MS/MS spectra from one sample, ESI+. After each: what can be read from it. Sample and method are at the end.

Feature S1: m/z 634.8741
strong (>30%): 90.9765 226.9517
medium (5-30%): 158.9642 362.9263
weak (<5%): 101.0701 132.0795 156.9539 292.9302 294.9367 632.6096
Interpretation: Reads as inorganic or metal-containing ion. (p = 0.80). Eluted at 1406 s.

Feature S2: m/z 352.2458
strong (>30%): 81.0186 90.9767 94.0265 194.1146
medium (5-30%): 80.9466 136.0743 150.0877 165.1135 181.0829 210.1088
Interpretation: C18H35NNaO4+; most likely C18H35NO4 as [M+Na]+. No structure assigned. This scan alone may not settle the call. (p = 0.71). Eluted at 1400 s.
Ranked candidates for C18H35NO4 [M+Na]+: CCCCCCCCC1OOC(CCCCCCCC(N)=O)O1 (in silico) 0.11; not listed 0.89
Assigned peaks: 81.0186 CH5O4+; 94.0265 C3H5NNaO+; 136.0743 C6H11NNaO+; 181.0829 C8H14NaO3+; 194.1146 C9H17NNaO2+

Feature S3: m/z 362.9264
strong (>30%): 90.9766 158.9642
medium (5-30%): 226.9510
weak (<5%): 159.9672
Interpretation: Reads as salt cluster ion (C5H5O10Na6+). (p = 0.94). Eluted at 1409 s.

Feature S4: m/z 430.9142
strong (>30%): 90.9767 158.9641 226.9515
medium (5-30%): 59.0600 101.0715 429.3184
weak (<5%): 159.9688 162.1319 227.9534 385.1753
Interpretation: Reads as salt cluster ion (C6H6O12Na7+). (p = 0.84). Eluted at 1411 s.

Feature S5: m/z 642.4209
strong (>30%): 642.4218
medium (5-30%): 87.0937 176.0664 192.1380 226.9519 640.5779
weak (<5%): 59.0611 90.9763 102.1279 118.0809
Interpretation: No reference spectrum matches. Formula: undetermined. Small ions: 102.1279 C6H16N+, 59.0611 C2H7N2+. Eluted at 1401 s.

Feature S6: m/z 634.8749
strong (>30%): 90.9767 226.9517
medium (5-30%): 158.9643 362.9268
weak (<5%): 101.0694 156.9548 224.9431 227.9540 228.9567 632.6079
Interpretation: Reads as inorganic or metal-containing ion. (p = 0.80). Eluted at 1406 s.

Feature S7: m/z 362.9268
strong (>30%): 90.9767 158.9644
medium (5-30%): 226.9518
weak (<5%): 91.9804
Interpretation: Reads as salt cluster ion (C5H5O10Na6+). (p = 0.94). Eluted at 1410 s.

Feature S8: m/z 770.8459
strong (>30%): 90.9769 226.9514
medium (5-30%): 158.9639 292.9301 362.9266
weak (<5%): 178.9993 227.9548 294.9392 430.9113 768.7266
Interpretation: Reads as salt cluster ion (C8H15O23P2Na10+). (p = 0.74). Eluted at 1402 s.

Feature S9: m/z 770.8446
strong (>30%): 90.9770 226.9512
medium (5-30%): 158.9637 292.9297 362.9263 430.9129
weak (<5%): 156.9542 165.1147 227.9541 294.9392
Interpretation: Reads as salt cluster ion (C8H15O23P2Na10+). (p = 0.74). Eluted at 1403 s.

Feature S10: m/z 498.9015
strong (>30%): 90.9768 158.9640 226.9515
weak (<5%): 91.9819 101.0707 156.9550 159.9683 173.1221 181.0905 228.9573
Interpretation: Reads as salt cluster ion (C7H3O10F6Na6+). (p = 0.96). Eluted at 1409 s.

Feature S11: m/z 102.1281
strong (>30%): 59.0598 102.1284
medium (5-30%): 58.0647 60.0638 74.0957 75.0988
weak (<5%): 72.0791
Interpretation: Composition C6H16N+; not identified further. This scan alone may not settle the call. Eluted at 1408 s.

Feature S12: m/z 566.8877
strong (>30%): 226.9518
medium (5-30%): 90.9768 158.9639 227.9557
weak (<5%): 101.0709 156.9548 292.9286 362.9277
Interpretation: Reads as inorganic or metal-containing ion. (p = 0.80). Eluted at 1403 s.

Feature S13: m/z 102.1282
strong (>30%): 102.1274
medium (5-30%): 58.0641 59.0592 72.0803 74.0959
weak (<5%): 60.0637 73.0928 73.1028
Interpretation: Composition C6H16N+; not identified further. This scan alone may not settle the call. Eluted at 1409 s.

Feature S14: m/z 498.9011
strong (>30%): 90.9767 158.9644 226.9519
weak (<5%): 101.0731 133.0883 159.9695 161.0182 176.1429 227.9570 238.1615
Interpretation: Reads as salt cluster ion (C7H3O10F6Na6+). (p = 0.96). Eluted at 1410 s.

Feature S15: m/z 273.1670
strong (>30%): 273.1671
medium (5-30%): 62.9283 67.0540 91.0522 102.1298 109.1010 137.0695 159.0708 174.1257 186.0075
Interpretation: [M+Na]+ of C12H26O5; best candidate, uncertain: 2,2'-(Oxydimethanediyl)bis(2-ethylpropane-1,3-diol), CCC(CO)(CO)COCC(CC)(CO)CO. Eluted at 1402 s.

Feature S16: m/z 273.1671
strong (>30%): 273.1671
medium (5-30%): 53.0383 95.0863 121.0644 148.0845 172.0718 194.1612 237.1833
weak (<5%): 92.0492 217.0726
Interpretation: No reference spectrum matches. Formula: undetermined. Small ions: 172.0718 C6H10N3O3+, 95.0863 C7H11+, 92.0492 C6H6N+, 53.0383 C4H5+. Eluted at 1404 s.

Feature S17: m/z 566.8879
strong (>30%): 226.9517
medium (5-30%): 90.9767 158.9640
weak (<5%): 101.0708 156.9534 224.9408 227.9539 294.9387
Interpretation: Reads as inorganic or metal-containing ion. (p = 0.80). Eluted at 1404 s.

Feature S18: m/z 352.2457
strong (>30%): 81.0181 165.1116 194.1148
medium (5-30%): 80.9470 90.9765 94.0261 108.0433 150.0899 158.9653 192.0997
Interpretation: C18H35NNaO4+; most likely C18H35NO4 as [M+Na]+. No structure assigned. (p = 0.72). Eluted at 1400 s.
Ranked candidates for C18H35NO4 [M+Na]+: CCCCCCCCC1OOC(CCCCCCCC(N)=O)O1 (in silico) 0.18; not listed 0.82
Assigned peaks: 81.0181 CH5O4+; 94.0261 C3H5NNaO+; 150.0899 C7H13NNaO+; 165.1116 C7H17O4+; 192.0997 C9H15NNaO2+; 194.1148 C9H17NNaO2+

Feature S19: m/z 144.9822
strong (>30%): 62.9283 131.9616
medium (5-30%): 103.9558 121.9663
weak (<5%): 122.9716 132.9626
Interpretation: Reads as inorganic or metal-containing ion. (p = 0.80). Eluted at 1401 s.

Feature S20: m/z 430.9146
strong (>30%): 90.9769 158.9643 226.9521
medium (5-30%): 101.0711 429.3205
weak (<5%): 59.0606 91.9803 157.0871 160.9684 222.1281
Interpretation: Reads as salt cluster ion (C6H6O12Na7+). (p = 0.84). Eluted at 1409 s.

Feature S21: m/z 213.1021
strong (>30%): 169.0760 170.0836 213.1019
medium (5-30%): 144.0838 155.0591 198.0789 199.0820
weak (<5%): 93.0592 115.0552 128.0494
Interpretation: C13H13N2O+; most likely C13H12N2O as [M+H]+. No structure assigned. This scan alone may not settle the call. (p = 0.84). Eluted at 1398 s.
Ranked candidates for C13H12N2O [M+H]+: Harmine, COc1ccc2c(c1)[nH]c1c(C)nccc12 0.27; 6-Methoxyharman, COc1ccc2[nH]c3c(C)nccc3c2c1 0.09; 7-methoxy-1-methyl-2H-pyrido[3,4-b]indole, COc1ccc2c3cc[nH]c(C)c-3nc2c1 0.03; not listed 0.61
Assigned peaks: 115.0552 C9H7+; 128.0494 C9H6N+; 169.0760 C11H9N2+; 170.0836 C11H10N2+•; 198.0789 C12H10N2O+•; 213.1019 C13H13N2O+ (precursor)

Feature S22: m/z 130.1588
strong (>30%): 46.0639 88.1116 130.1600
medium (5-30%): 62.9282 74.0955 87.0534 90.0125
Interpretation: Composition C8H20N+; not identified further. Class: Organonitrogen compounds. This scan alone may not settle the call. (p = 0.97). Eluted at 1406 s.
Assigned peaks: 74.0955 C4H12N+; 88.1116 C5H14N+; 130.1600 C8H20N+ (precursor)

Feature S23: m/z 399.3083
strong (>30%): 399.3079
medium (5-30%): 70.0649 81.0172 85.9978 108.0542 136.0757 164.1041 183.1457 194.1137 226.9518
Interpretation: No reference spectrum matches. Formula: undetermined. Small ions: 136.0757 C8H10NO+, 70.0649 C4H8N+. Often a marker: 136.0757 (tyrosine immonium), 70.0649 (proline immonium); isomers are possible. Eluted at 1407 s.

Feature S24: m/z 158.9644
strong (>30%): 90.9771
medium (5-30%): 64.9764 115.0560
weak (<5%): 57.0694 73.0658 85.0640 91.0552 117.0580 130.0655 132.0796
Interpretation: Reads as inorganic or metal-containing ion. (p = 0.80). Eluted at 1408 s.

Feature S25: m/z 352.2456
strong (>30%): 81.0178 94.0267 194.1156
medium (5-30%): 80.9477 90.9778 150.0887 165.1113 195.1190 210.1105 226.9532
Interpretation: C18H35NNaO4+; most likely C18H35NO4 as [M+Na]+. No structure assigned. (p = 0.72). Eluted at 1399 s.
Ranked candidates for C18H35NO4 [M+Na]+: CCCCCCCCC1OOC(CCCCCCCC(N)=O)O1 (in silico) 0.18; not listed 0.82
Assigned peaks: 81.0178 CH5O4+; 94.0267 C3H5NNaO+; 150.0887 C7H13NNaO+; 194.1156 C9H17NNaO2+; 210.1105 C9H17NNaO3+

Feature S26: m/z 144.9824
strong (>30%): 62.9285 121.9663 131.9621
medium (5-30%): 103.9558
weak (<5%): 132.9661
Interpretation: Reads as inorganic or metal-containing ion. (p = 0.80). Eluted at 1400 s.

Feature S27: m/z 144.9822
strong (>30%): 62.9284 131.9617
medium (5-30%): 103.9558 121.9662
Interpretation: Reads as inorganic or metal-containing ion. (p = 0.80). Eluted at 1401 s.

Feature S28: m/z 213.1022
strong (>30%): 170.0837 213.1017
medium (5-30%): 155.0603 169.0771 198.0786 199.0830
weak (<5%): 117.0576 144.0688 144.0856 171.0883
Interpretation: C13H13N2O+; most likely C13H12N2O as [M+H]+. No structure assigned. This scan alone may not settle the call. (p = 0.84). Eluted at 1398 s.
Ranked candidates for C13H12N2O [M+H]+: Harmine, COc1ccc2c(c1)[nH]c1c(C)nccc12 0.27; 6-Methoxyharman, COc1ccc2[nH]c3c(C)nccc3c2c1 0.09; 7-methoxy-1-methyl-2H-pyrido[3,4-b]indole, COc1ccc2c3cc[nH]c(C)c-3nc2c1 0.03; not listed 0.61
Assigned peaks: 117.0576 C8H7N+•; 144.0688 C9H8N2+•; 155.0603 C10H7N2+; 169.0771 C11H9N2+; 170.0837 C11H10N2+•; 198.0786 C12H10N2O+•; 213.1017 C13H13N2O+ (precursor)

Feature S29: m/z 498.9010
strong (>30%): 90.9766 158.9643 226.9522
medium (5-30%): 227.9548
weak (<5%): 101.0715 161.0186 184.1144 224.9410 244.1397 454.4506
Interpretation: Reads as salt cluster ion (C7H3O10F6Na6+). (p = 0.96). Eluted at 1408 s.

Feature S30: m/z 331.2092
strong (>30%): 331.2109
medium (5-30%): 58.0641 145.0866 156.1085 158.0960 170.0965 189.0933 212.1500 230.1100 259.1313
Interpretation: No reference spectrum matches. Formula: undetermined. Eluted at 1402 s.

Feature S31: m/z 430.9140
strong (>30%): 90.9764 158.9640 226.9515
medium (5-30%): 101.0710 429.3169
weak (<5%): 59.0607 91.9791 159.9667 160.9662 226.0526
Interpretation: Reads as salt cluster ion (C6H6O12Na7+). (p = 0.84). Eluted at 1410 s.

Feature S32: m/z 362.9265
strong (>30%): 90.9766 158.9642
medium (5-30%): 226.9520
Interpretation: Reads as salt cluster ion (C5H5O10Na6+). (p = 0.94). Eluted at 1410 s.

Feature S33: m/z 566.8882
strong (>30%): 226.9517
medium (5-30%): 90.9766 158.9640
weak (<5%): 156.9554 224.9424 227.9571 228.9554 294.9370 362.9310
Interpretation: Reads as inorganic or metal-containing ion. (p = 0.80). Eluted at 1404 s.

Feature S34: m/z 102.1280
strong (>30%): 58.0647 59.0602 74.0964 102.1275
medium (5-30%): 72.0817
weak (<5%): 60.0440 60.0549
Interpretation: [M+H]+ of C6H15N; best candidate, uncertain: Triethylamine, CCN(CC)CC. Class: Organonitrogen compounds. This scan alone may not settle the call. (p = 0.55). Eluted at 1408 s.
Ranked candidates for C6H15N [M+H]+: Triethylamine, CCN(CC)CC 0.55; N,N-dimethylbutylamine, CCCCN(C)C 0.03; hexylamine, CCCCCCN 0.03; not listed 0.39
Assigned peaks: 58.0647 C3H8N+; 72.0817 C4H10N+; 74.0964 C4H12N+; 102.1275 C6H16N+ (precursor)

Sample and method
Source: Pseudomonas aeruginosa
Mass spectrometer: timsTOF Pro
Preparation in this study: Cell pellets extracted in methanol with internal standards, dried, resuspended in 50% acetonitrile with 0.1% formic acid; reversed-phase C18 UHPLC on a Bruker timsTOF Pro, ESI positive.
Strain: isolate ZG8510487
Time: grown to OD600 about 2
Extract: methanol
Medium: LB medium
Method: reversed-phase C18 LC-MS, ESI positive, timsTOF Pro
Material: bacterial cell pellet
Project: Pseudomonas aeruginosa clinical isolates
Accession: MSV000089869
